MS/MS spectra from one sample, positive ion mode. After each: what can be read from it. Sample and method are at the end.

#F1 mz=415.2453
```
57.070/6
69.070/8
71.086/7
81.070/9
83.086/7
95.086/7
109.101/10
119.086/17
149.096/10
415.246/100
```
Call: Ion formula probably C23H36NaO5+. It comes off at 7.1 min.
Peak formulas, by exact mass: 57.070: C4H9+; 69.070: C5H9+; 71.086: C5H11+; 81.070: C6H9+; 83.086: C6H11+; 95.086: C7H11+; 109.101: C8H13+; 119.086: C9H11+; 149.096: C10H13O+; 415.246: C23H36NaO5+ precursor

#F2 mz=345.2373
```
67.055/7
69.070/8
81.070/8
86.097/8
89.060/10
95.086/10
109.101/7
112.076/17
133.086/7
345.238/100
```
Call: By mass alone: 133.086 C6H13O3+, 112.076 C6H10NO+, 109.101 C8H13+, 95.086 C7H11+, 89.060 C4H9O2+, 86.097 C5H12N+, 81.070 C6H9+, 69.070 C5H9+, 67.055 C5H7+. No formula scored well. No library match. It comes off at 7.0 min.

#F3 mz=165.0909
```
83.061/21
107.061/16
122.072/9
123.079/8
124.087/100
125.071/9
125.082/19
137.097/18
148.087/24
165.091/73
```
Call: Likely formula C10H12O2 ([M+H]+, ion C10H13O2+). It comes off at 6.8 min.

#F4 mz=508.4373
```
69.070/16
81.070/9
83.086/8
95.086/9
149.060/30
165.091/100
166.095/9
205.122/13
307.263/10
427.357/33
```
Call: Likely formula C31H54O4 ([M+NH4]+, ion C31H58NO4+). It comes off at 6.8 min.
Peak formulas, by exact mass: 69.070: C5H9+; 81.070: C6H9+; 83.086: C6H11+; 95.086: C7H11+; 149.060: C9H9O2+; 165.091: C10H13O2+; 205.122: C13H17O2+; 307.263: C20H35O2+; 427.357: C29H47O2+ (loss of C2H11NO2)

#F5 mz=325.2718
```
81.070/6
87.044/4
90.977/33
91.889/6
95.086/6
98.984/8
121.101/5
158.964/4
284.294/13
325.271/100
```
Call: Ion formula probably C18H38NaO3+. Another ion of the same compound would help confirm this. It comes off at 6.8 min.

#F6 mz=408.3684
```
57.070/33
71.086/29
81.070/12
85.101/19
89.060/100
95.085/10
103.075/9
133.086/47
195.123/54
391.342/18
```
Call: Tentatively 2-[2-[2-(2-tetradecoxyethoxy)ethoxy]ethoxy]ethanol, CCCCCCCCCCCCCCOCCOCCOCCOCCO or a related isomer (C22H46O5, [M+NH4]+). It comes off at 6.8 min.
Chance of each structure for C22H46O5 [M+NH4]+: 2-[2-[2-(2-tetradecoxyethoxy)ethoxy]ethoxy]ethanol, CCCCCCCCCCCCCCOCCOCCOCCOCCO: 66%; something else: 34%
Peak formulas, by exact mass: 57.070: C4H9+; 71.086: C5H11+; 81.070: C6H9+; 85.101: C6H13+; 95.085: C7H11+; 103.075: C5H11O2+; 195.123: C8H19O5+; 391.342: C22H47O5+ (loss of NH3)

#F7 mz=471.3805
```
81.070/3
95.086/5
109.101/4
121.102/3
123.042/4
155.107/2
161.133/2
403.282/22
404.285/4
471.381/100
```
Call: By mass alone: 161.133 C12H17+, 155.107 C9H15O2+, 121.102 C9H13+, 109.101 C8H13+, 95.086 C7H11+, 81.070 C6H9+. No formula scored well. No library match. It comes off at 7.0 min.

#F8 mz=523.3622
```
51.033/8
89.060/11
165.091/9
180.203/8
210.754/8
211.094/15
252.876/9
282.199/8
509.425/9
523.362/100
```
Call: The ion is C28H52NaO7+. This scan alone may not settle the call. It comes off at 7.1 min.

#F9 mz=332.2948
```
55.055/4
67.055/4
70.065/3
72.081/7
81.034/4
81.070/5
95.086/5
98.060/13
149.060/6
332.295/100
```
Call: A weak lead: FA 18:3 amide of pyrrolidine, C22H37NO, [M+H]+. It comes off at 7.1 min.
Peak formulas, by exact mass: 55.055: C4H7+; 67.055: C5H7+; 70.065: C4H8N+; 72.081: C4H10N+; 81.034: C5H5O+; 81.070: C6H9+; 95.086: C7H11+; 98.060: C5H8NO+; 332.295: C22H38NO+ precursor

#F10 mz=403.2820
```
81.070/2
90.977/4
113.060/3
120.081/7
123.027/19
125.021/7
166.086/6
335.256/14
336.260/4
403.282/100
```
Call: By mass alone: 120.081 C8H10N+, 113.060 C6H9O2+, 81.070 C6H9+. No formula scored well. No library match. It comes off at 6.9 min.

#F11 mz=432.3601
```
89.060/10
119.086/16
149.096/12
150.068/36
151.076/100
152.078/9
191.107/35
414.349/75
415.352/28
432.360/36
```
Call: Neutral losses: H2O to 414.349. By mass alone: 151.076 C9H11O2+, 149.096 C10H13O+, 119.086 C9H11+, 89.060 C4H9O2+. Tentative formulas, best first: C24H51NO3P+ 0.16. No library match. It comes off at 7.2 min.

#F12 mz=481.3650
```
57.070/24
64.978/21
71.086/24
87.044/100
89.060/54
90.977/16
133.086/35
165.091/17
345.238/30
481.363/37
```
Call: Ion formula probably C30H50NaO3+. Another ion of the same compound would help confirm this. It comes off at 6.9 min.
Peak formulas, by exact mass: 57.070: C4H9+; 71.086: C5H11+; 87.044: C4H7O2+; 165.091: C10H13O2+; 481.363: C30H50NaO3+ precursor

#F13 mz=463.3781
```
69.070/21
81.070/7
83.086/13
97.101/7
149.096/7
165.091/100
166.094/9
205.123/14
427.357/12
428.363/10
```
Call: Tentatively Cc1c(C)c2c(c(C)c1O)CCC(C)(CCCC(C)CCCC(C)(O)CCCC(C)(C)O)O2 or a related isomer (C29H50O4, [M+H]+). Likely class: Prenol lipids. It comes off at 6.8 min.
Chance of each structure for C29H50O4 [M+H]+: Cc1c(C)c2c(c(C)c1O)CCC(C)(CCCC(C)CCCC(C)(O)CCCC(C)(C)O)O2: 15%; Cc1c(C)c2c(c(C)c1O)CCC(C)(CCCC(C)CC(O)CC(C)CCCC(C)(C)O)O2: 5%; something else: 80%
Peak formulas, by exact mass: 69.070: C5H9+; 81.070: C6H9+; 83.086: C6H11+; 97.101: C7H13+; 149.096: C10H13O+; 165.091: C10H13O2+; 205.123: C13H17O2+; 427.357: C29H47O2+ (loss of 2 H2O)

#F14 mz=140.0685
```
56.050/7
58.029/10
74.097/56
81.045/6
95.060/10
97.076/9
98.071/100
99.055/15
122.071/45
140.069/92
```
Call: By mass alone: 99.055 C4H7N2O+, 98.071 C4H8N3+, 95.060 C5H7N2+, 81.045 C4H5N2+, 58.029 C2H4NO+, 56.050 C3H6N+. No formula scored well. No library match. It comes off at 7.2 min.

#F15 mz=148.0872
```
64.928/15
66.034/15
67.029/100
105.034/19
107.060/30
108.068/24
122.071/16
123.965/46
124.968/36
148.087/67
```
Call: Ion formula probably C8H10N3+. It comes off at 6.9 min.
Peak formulas, by exact mass: 66.034: C4H4N+ (loss of C4H6N2); 67.029: C3H3N2+ (loss of C5H7N); 107.060: C6H7N2+ (loss of C2H3N); 108.068: C6H8N2+•; 122.071: C6H8N3+ (loss of C2H2); 148.087: C8H10N3+ precursor

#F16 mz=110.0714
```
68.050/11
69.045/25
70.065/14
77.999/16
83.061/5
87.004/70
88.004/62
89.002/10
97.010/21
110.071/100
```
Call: The ion is C5H8N3+. This scan alone may not settle the call. It comes off at 6.8 min.

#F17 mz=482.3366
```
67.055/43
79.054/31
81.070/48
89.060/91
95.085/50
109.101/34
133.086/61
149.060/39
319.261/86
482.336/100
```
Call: By mass alone: 133.086 C6H13O3+, 109.101 C8H13+, 95.085 C7H11+, 89.060 C4H9O2+, 81.070 C6H9+, 79.054 C6H7+, 67.055 C5H7+. No formula scored well. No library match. It comes off at 7.1 min.

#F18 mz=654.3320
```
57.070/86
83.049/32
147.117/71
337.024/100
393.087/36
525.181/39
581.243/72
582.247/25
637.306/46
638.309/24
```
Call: Ion formula probably C33H54NO8P2+. It comes off at 6.7 min.
Chance of each structure for C33H50O8P2 [M+NH4]+: CC(C)(C)c1ccc(OP2(=O)OCC3(CO2)COP(=O)(Oc2ccc(C(C)(C)C)cc2C(C)(C)C)OC3)c(C(C)(C)C)c1: 51%; something else: 49%
Peak formulas, by exact mass: 57.070: C4H9+; 83.049: C5H7O+; 147.117: C11H15+; 337.024: C11H15O8P2+; 393.087: C15H23O8P2+; 525.181: C25H35O8P2+; 581.243: C29H43O8P2+ (loss of C4H11N); 637.306: C33H51O8P2+ (loss of NH3)

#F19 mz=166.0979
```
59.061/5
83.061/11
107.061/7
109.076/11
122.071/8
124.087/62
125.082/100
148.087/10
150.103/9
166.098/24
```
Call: The ion is C8H12N3O+. This scan alone may not settle the call. It comes off at 7.2 min.

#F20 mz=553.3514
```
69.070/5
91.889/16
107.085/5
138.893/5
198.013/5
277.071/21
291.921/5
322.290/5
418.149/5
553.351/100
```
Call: By mass alone: 107.085 C8H11+, 69.070 C5H9+. No formula scored well. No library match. It comes off at 7.2 min.

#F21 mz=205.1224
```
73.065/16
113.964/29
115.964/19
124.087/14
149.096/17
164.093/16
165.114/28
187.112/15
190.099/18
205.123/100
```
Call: Ion formula probably C13H17O2+. It comes off at 6.8 min.

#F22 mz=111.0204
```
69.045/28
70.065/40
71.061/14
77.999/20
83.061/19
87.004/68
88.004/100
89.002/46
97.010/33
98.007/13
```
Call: No formula scored well. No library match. It comes off at 6.8 min.

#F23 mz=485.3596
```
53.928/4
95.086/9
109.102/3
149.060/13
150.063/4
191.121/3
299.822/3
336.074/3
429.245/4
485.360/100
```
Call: The ion is C29H50NaO4+. Another ion of the same compound would help confirm this. It comes off at 7.1 min.

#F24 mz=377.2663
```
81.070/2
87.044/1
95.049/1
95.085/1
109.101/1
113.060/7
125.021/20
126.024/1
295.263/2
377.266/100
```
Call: Tentatively Persenone B, CCCCCCCCCCCCCC=CC(=O)CC(O)COC(C)=O or a related isomer (C21H38O4, [M+Na]+). It comes off at 6.8 min.
Chance of each structure for C21H38O4 [M+Na]+: Persenone B, CCCCCCCCCCCCCC=CC(=O)CC(O)COC(C)=O: 53%; something else: 47%
Peak formulas, by exact mass: 81.070: C6H9+; 87.044: C4H7O2+; 95.049: C6H7O+; 95.085: C7H11+; 109.101: C8H13+; 113.060: C6H9O2+; 125.021: C4H6NaO3+; 295.263: C19H35O2+ (loss of C2H3NaO2); 377.266: C21H38NaO4+ precursor

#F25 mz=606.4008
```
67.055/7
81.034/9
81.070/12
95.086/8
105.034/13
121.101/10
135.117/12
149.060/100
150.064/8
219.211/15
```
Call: Ion formula probably C34H56NO8+. It comes off at 7.0 min.
Peak formulas, by exact mass: 67.055: C5H7+; 81.034: C5H5O+; 81.070: C6H9+; 95.086: C7H11+; 105.034: C7H5O+; 121.101: C9H13+; 135.117: C10H15+; 149.060: C9H9O2+; 219.211: C16H27+

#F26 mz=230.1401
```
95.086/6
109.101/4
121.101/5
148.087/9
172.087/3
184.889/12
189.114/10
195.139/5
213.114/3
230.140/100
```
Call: Ion formula probably C12H16N5+. This scan alone may not settle the call. It comes off at 6.9 min.
Peak formulas, by exact mass: 95.086: C7H11+; 109.101: C8H13+; 121.101: C9H13+; 148.087: C8H10N3+ (loss of C4H6N2); 172.087: C10H10N3+ (loss of C2H6N2); 189.114: C10H13N4+ (loss of C2H3N); 213.114: C12H13N4+ (loss of NH3); 230.140: C12H16N5+ precursor

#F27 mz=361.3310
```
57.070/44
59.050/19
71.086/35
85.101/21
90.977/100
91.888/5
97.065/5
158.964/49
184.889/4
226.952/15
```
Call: Ion formula probably C21H45O4+. Some main peaks are unassigned, so the spectrum may be mixed. It comes off at 7.1 min.

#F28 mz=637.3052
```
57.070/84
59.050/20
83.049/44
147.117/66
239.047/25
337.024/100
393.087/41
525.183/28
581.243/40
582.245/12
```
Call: Ion formula probably C33H51O8P2+. It comes off at 6.8 min.
Chance of each structure for C33H50O8P2 [M+H]+: CC(C)(C)c1ccc(OP2(=O)OCC3(CO2)COP(=O)(Oc2ccc(C(C)(C)C)cc2C(C)(C)C)OC3)c(C(C)(C)C)c1: 49%; something else: 51%
Peak formulas, by exact mass: 57.070: C4H9+; 59.050: C3H7O+; 83.049: C5H7O+; 147.117: C11H15+; 239.047: C11H12O4P+; 337.024: C11H15O8P2+; 393.087: C15H23O8P2+; 525.183: C25H35O8P2+; 581.243: C29H43O8P2+ (loss of C4H8)

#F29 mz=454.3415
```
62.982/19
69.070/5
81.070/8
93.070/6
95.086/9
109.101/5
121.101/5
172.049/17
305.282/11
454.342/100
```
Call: By mass alone: 121.101 C9H13+, 109.101 C8H13+, 95.086 C7H11+, 93.070 C7H9+, 81.070 C6H9+, 69.070 C5H9+. No formula scored well. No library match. It comes off at 7.2 min.

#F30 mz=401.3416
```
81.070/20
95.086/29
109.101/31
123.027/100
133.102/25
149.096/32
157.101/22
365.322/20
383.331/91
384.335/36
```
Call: Likely formula C27H44O2 ([M+H]+, ion C27H45O2+). It comes off at 7.1 min.
Chance of each structure for C27H44O2 [M+H]+: C=C1CCC(O)CC1=CC=C1C(O)CCC2(C)C1CCC2C(C)CCCC(C)C: 8%; alfacalcidol, C=C1C(=CC=C2CCCC3(C)C2CCC3C(C)CCCC(C)C)CC(O)CC1O: 5%; cholesta-5,7-dien-3beta,25-diol, CC(CCCC(C)(C)O)C1CCC2C3=CC=C4CC(O)CCC4(C)C3CCC21C: 5%; Colestolone, CC(C)CCCC(C)C1CC(=O)C2=C3CCC4CC(O)CCC4(C)C3CCC21C: 4%; C=C1CCC(O)CC1=CC(O)=C1CCCC2(C)C1CCC2C(C)CCCC(C)C: 3%; something else: 75%
Peak formulas, by exact mass: 81.070: C6H9+; 95.086: C7H11+; 109.101: C8H13+; 133.102: C10H13+; 149.096: C10H13O+; 157.101: C12H13+; 365.322: C27H41+ (loss of 2 H2O); 383.331: C27H43O+ (loss of H2O)

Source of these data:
Source: Homo sapiens
Acquired on: Q Exactive
Study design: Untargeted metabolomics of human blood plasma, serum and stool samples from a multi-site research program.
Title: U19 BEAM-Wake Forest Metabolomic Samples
Keywords: Serum, Plasma, Fecal
